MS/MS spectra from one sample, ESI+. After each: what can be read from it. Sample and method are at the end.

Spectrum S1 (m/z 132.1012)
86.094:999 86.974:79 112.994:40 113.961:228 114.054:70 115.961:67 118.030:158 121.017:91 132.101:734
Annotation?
Best ion formula, uncertain: C6H14NO2+. RT 2.0 min.

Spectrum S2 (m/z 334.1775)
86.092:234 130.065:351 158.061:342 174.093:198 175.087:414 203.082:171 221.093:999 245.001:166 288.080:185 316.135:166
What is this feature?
C17H24N3O4+; most likely C17H23N3O4 as [M+H]+. No structure assigned. This scan alone may not settle the call. RT 2.0 min.
Fragment ions: 130.065 = C9H8N+; 158.061 = C10H8NO+ loss of C7H16N2O3; 174.093 = C11H12NO+ loss of C6H12N2O3; 175.087 = C10H11N2O+ loss of C7H13NO3; 203.082 = C11H11N2O2+ loss of C6H13NO2; 221.093 = C11H13N2O3+ loss of C6H11NO

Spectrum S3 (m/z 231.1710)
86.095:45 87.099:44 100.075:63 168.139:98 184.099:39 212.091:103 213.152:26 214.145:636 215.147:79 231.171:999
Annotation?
C11H23N2O3+; most likely C11H22N2O3 as [M+H]+. No structure assigned. Class: Carboxylic acids and derivatives. This scan alone may not settle the call. RT 2.0 min.
Ranked candidates for C11H22N2O3 [M+H]+: 2-(5-aminopentanoylamino)-4-methylpentanoic acid, CC(C)CC(NC(=O)CCCCN)C(=O)O: 0.32; 2-(5-aminopentanoylamino)-3-methylpentanoic acid, CCC(C)C(NC(=O)CCCCN)C(=O)O (in silico): 0.03; something else: 0.65
Fragment ions: 86.095 = C5H12N+ loss of C6H11NO3; 100.075 = C5H10NO+ loss of C6H13NO2; 168.139 = C10H18NO+ loss of CH5NO2; 214.145 = C11H20NO3+ loss of NH3; 231.171 = precursor

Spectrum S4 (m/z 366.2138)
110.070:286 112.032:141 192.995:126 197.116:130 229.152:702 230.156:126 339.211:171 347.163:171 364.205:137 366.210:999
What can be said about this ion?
Best ion formula, uncertain: C17H28N5O4+. This scan alone may not settle the call. RT 2.0 min.

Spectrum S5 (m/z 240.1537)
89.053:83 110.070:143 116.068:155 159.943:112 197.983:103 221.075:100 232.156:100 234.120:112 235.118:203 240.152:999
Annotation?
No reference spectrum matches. Formula: undetermined. RT 2.1 min.

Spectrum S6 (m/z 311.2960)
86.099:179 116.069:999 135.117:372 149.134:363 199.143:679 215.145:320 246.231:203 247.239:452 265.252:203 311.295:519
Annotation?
Composition C20H39O2+; not identified further. This scan alone may not settle the call. Much of the strong signal is not assigned to this ion. RT 2.1 min.

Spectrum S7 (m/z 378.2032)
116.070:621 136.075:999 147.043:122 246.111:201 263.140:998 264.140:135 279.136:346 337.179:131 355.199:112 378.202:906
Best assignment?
Tentatively Val-Tyr-Pro, CC(C)C(N)C(=O)NC(Cc1ccc(O)cc1)C(=O)N1CCCC1C(=O)O or a related isomer (C19H27N3O5, [M+H]+). Class: Carboxylic acids and derivatives. RT 2.1 min.
Ranked candidates for C19H27N3O5 [M+H]+: Val-Tyr-Pro, CC(C)C(N)C(=O)NC(Cc1ccc(O)cc1)C(=O)N1CCCC1C(=O)O: 0.13; NCCCCC(=O)NC(Cc1ccc(O)cc1)C(=O)N1CCCC1C(=O)O (in silico): 0.11; Tyr-Val-Pro, CC(C)C(NC(=O)C(N)Cc1ccc(O)cc1)C(=O)N1CCCC1C(=O)O: 0.07; something else: 0.69
Fragment ions: 116.070 = C5H10NO2+; 136.075 = C8H10NO+; 246.111 = C14H16NO3+ loss of C5H12N2O2; 263.140 = C14H19N2O3+ loss of C5H9NO2; 264.140 = C18H18NO+ loss of CH10N2O4; 378.202 = precursor

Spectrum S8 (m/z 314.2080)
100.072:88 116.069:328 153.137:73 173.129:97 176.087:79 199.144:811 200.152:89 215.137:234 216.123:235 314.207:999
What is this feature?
Best ion formula, uncertain: C15H28N3O4+. This scan alone may not settle the call. RT 2.1 min.
Fragment ions: 116.069 = C5H10NO2+ loss of C10H18N2O2; 153.137 = C9H17N2+ loss of C6H11NO4; 173.129 = C8H17N2O2+ loss of C7H11NO2; 199.144 = C10H19N2O2+ loss of C5H9NO2; 215.137 = C10H19N2O3+ loss of C5H9NO; 216.123 = C10H18NO4+ loss of C5H10N2; 314.207 = precursor

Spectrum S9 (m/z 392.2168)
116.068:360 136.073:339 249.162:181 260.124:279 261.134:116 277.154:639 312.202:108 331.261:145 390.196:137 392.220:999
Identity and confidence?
C20H30N3O5+; most likely C20H29N3O5 as [M+H]+. No structure assigned. This scan alone may not settle the call. RT 2.1 min.
Ranked candidates for C20H29N3O5 [M+H]+: Leu-Tyr-Pro, CC(C)CC(N)C(=O)NC(Cc1ccc(O)cc1)C(=O)N1CCCC1C(=O)O: 0.11; Tyr-Leu-Pro, CC(C)CC(NC(=O)C(N)Cc1ccc(O)cc1)C(=O)N1CCCC1C(=O)O: 0.10; Tyr-Ile-Pro, CCC(C)C(NC(=O)C(N)Cc1ccc(O)cc1)C(=O)N1CCCC1C(=O)O: 0.09; Ile-Tyr-Pro, CCC(C)C(N)C(=O)NC(Cc1ccc(O)cc1)C(=O)N1CCCC1C(=O)O: 0.07; something else: 0.63
Fragment ions: 260.124 = C10H18N3O5+ loss of C10H12; 277.154 = C15H21N2O3+ loss of C5H9NO2; 392.220 = precursor

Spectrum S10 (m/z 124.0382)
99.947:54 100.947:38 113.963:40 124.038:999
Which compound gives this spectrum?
Best ion formula, uncertain: C6H6NO2+. This scan alone may not settle the call. RT 2.2 min.

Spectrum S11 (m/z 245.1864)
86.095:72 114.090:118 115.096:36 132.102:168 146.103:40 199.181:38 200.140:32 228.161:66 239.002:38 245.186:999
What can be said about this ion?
C12H25N2O3+; most likely C12H24N2O3 as [M+H]+. No structure assigned. RT 2.2 min.

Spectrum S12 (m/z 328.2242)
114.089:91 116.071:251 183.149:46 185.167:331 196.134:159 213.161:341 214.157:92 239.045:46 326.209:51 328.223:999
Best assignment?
C16H30N3O4+; most likely C16H29N3O4 as [M+H]+. No structure assigned. This scan alone may not settle the call. RT 2.2 min.
Ranked candidates for C16H29N3O4 [M+H]+: Ile-Val-Pro, CCC(C)C(N)C(=O)NC(C(=O)N1CCCC1C(=O)O)C(C)C: 0.11; Val-Leu-Pro, CC(C)CC(NC(=O)C(N)C(C)C)C(=O)N1CCCC1C(=O)O: 0.11; Val-Ile-Pro, CCC(C)C(NC(=O)C(N)C(C)C)C(=O)N1CCCC1C(=O)O: 0.11; Leu-Val-Pro, CC(C)CC(N)C(=O)NC(C(=O)N1CCCC1C(=O)O)C(C)C: 0.09; something else: 0.58
Fragment ions: 116.071 = C5H10NO2+; 183.149 = C10H19N2O+ loss of C6H11NO3; 196.134 = C11H18NO2+ loss of C5H12N2O2; 213.161 = C11H21N2O2+ loss of C5H9NO2; 328.223 = precursor

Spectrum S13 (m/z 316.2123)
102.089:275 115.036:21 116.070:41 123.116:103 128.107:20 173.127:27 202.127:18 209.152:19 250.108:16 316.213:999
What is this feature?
Composition C16H30NO5+; not identified further. This scan alone may not settle the call. RT 2.2 min.

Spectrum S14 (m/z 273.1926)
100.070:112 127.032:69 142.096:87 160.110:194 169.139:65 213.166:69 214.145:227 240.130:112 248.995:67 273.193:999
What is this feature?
Composition C12H25N4O3+; not identified further. This scan alone may not settle the call. RT 2.3 min.

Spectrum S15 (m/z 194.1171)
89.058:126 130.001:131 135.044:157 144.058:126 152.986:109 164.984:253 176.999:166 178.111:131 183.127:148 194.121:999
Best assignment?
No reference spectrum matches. Formula: undetermined. Losses from the precursor: C3H9N to 135.044. Low-mass fragments fit 89.058 C4H9O2+. Commonly read as 89.058 (polyethylene glycol unit), though other structures fit. RT 2.3 min.

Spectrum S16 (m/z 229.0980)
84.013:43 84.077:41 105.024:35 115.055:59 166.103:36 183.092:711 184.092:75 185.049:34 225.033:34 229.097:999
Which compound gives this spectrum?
Tentatively CC1=NC(C(=O)O)Cc2c1[nH]c1ccccc21 (C13H12N2O2, [M+H]+). This scan alone may not settle the call. RT 2.3 min.
Ranked candidates for C13H12N2O2 [M+H]+: CC1=NC(C(=O)O)Cc2c1[nH]c1ccccc21: 0.56; something else: 0.44
Fragment ions: 115.055 = C9H7+ loss of C4H6N2O2; 183.092 = C12H11N2+ loss of CH2O2; 229.097 = precursor

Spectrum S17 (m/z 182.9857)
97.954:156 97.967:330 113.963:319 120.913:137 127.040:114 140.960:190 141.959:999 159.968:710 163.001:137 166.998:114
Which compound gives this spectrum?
Likely inorganic or metal-containing ion. This scan alone may not settle the call. RT 2.4 min.

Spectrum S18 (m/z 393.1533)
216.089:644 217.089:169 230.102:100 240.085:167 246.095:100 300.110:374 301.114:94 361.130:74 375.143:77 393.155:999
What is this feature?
Tentatively COC(=O)NC(C(=O)OC)C(O)Cc1c(C)nc2n(C)c3nc[nH]c3c(=O)n12 (C16H20N6O6, [M+H]+). This scan alone may not settle the call. RT 2.4 min.
Ranked candidates for C16H20N6O6 [M+H]+: COC(=O)NC(C(=O)OC)C(O)Cc1c(C)nc2n(C)c3nc[nH]c3c(=O)n12: 0.57; something else: 0.43
Fragment ions: 216.089 = C10H10N5O+ loss of C6H11NO5; 246.095 = C10H16NO6+ loss of C6H5N5; 300.110 = C14H14N5O3+ loss of C2H7NO3; 375.143 = C16H19N6O5+ loss of H2O; 393.155 = precursor

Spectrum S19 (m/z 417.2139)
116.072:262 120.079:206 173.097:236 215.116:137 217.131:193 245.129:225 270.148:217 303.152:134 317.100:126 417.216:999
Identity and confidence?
Best ion formula, uncertain: C21H29N4O5+. RT 2.4 min.
Ranked candidates for C21H28N4O5 [M+H]+: NC(Cc1ccccc1)C(=O)N1CCCC1C(=O)NCC(=O)N1CCCC1C(=O)O: 0.20; O=C(O)CNC(=O)C1CCCN1C(=O)C(Cc1ccccc1)NC(=O)C1CCCN1: 0.15; O=C(NC(Cc1ccccc1)C(=O)NCC(=O)N1CCCC1C(=O)O)C1CCCN1 (in silico): 0.03; something else: 0.62
Fragment ions: 116.072 = C5H10NO2+; 120.079 = C8H10N+; 173.097 = C12H13O+; 215.116 = C13H15N2O+; 245.129 = C14H17N2O2+ loss of C7H12N2O3; 270.148 = C17H20NO2+ loss of C4H9N3O3; 303.152 = C20H19N2O+ loss of CH10N2O4; 417.216 = precursor

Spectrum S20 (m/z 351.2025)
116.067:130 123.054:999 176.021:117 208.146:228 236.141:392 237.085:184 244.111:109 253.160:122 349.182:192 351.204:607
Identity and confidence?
C17H27N4O4+; most likely C17H26N4O4 as [M+H]+. No structure assigned. This scan alone may not settle the call. RT 2.5 min.
Fragment ions: 123.054 = C6H7N2O+; 237.085 = C11H13N2O4+ loss of C6H14N2; 351.204 = precursor

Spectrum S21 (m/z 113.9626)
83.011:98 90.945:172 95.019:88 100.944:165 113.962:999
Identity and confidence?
Likely inorganic or metal-containing ion. This scan alone may not settle the call. RT 2.5 min.

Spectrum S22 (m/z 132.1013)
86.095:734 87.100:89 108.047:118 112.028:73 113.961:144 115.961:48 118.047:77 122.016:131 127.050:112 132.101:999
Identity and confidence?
Composition C6H14NO2+; not identified further. This scan alone may not settle the call. RT 2.6 min.

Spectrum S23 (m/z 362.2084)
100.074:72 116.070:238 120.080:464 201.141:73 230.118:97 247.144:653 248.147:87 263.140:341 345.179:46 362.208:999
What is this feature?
Tentatively Val-Phe-Pro, CC(C)C(N)C(=O)NC(Cc1ccccc1)C(=O)N1CCCC1C(=O)O or a related isomer (C19H27N3O4, [M+H]+). Class: Carboxylic acids and derivatives. RT 2.6 min.
Fragment ions: 100.074 = C5H10NO+; 116.070 = C5H10NO2+; 120.080 = C8H10N+; 230.118 = C14H16NO2+ loss of C5H12N2O2; 247.144 = C14H19N2O2+ loss of C5H9NO2; 263.140 = C14H19N2O3+ loss of C5H9NO; 345.179 = C19H25N2O4+ loss of NH3; 362.208 = precursor

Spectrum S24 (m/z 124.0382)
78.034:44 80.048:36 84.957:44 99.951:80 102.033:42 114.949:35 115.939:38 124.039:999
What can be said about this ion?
Best ion formula, uncertain: C6H6NO2+. This scan alone may not settle the call. RT 2.7 min.

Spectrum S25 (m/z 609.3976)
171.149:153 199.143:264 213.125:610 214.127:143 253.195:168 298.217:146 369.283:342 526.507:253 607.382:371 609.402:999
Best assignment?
C30H53N6O7+; most likely C30H52N6O7 as [M+H]+. No structure assigned. This scan alone may not settle the call. RT 2.7 min.
Fragment ions: 171.149 = C9H19N2O+; 199.143 = C10H19N2O2+; 213.125 = C10H17N2O3+; 253.195 = C19H25+; 298.217 = C20H28NO+; 609.402 = precursor

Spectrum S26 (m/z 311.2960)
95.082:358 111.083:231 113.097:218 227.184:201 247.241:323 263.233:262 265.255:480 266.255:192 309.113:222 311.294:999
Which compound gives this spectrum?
Best ion formula, uncertain: C20H39O2+. This scan alone may not settle the call. Much of the strong signal is not assigned to this ion. RT 2.8 min.

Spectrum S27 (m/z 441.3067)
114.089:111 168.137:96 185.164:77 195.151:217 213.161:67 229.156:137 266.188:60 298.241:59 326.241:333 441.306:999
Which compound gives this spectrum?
C22H41N4O5+; most likely C22H40N4O5 as [M+H]+. No structure assigned. This scan alone may not settle the call. RT 2.8 min.
Fragment ions: 168.137 = C10H18NO+; 185.164 = C10H21N2O+; 213.161 = C11H21N2O2+; 229.156 = C11H21N2O3+; 326.241 = C17H32N3O3+ loss of C5H9NO2; 441.306 = precursor

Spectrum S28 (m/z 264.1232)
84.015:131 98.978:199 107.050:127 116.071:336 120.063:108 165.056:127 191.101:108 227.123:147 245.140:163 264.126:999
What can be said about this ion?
C14H18NO4+; most likely C14H17NO4 as [M+H]+. No structure assigned. RT 2.8 min.

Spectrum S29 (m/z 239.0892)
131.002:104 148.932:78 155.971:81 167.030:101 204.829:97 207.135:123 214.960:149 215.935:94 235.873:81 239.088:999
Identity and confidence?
Best ion formula, uncertain: C10H16NaO5+. Another ion of the same compound would help confirm this. RT 2.9 min.

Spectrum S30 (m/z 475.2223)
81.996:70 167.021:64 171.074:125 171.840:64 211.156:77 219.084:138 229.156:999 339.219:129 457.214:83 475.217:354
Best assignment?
C20H35N4O7S+; most likely C20H34N4O7S as [M+H]+. No structure assigned. This scan alone may not settle the call. RT 2.9 min.
Ranked candidates for C20H34N4O7S [M+H]+: CCC(C)C(NC(=O)C1CCCN1C(=O)C(CCSC)NC(=O)C(N)CC(=O)O)C(=O)O (in silico): 0.08; CSCCC(NC(=O)C(N)CC(=O)O)C(=O)N1CCCC1C(=O)NC(CC(C)C)C(=O)O (in silico): 0.03; something else: 0.89
Fragment ions: 211.156 = C10H19N4O+; 457.214 = C20H33N4O6S+ loss of H2O; 475.217 = precursor

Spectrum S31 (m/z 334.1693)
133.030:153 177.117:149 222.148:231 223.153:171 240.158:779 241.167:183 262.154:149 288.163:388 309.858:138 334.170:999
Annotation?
C15H28NO5S+; most likely C15H27NO5S as [M+H]+. No structure assigned. Class: Carboxylic acids and derivatives. This scan alone may not settle the call. RT 2.9 min.
Ranked candidates for C15H27NO5S [M+H]+: CSCCC(NC(=O)CCCCCCCCC(=O)O)C(=O)O (in silico): 0.13; something else: 0.87
Fragment ions: 133.030 = C5H9O2S+; 222.148 = C13H20NO2+ loss of C2H8O3S; 240.158 = C13H22NO3+ loss of C2H6O2S; 288.163 = C14H26NO3S+ loss of CH2O2; 334.170 = precursor

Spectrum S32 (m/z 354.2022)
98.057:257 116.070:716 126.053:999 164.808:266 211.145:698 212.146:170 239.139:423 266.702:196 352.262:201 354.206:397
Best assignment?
Best ion formula, uncertain: C17H28N3O5+. RT 2.9 min.
Fragment ions: 116.070 = C5H10NO2+; 126.053 = C6H8NO2+; 211.145 = C11H19N2O2+ loss of C6H9NO3; 239.139 = C12H19N2O3+ loss of C5H9NO2; 354.206 = precursor

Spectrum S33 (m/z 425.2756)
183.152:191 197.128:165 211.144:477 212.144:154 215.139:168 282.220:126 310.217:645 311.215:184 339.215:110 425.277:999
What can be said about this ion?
Best ion formula, uncertain: C21H37N4O5+. RT 2.9 min.
Fragment ions: 197.128 = C10H17N2O2+; 211.144 = C11H19N2O2+; 215.139 = C10H19N2O3+; 282.220 = C20H28N+ loss of CH9N3O5; 425.277 = precursor

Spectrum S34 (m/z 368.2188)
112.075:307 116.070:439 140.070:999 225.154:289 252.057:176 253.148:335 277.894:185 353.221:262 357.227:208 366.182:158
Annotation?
Best ion formula, uncertain: C18H30N3O5+. RT 3.0 min.
Fragment ions: 112.075 = C6H10NO+; 116.070 = C5H10NO2+; 140.070 = C7H10NO2+

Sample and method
Source: Mus musculus
Instrument: maXis
Preparation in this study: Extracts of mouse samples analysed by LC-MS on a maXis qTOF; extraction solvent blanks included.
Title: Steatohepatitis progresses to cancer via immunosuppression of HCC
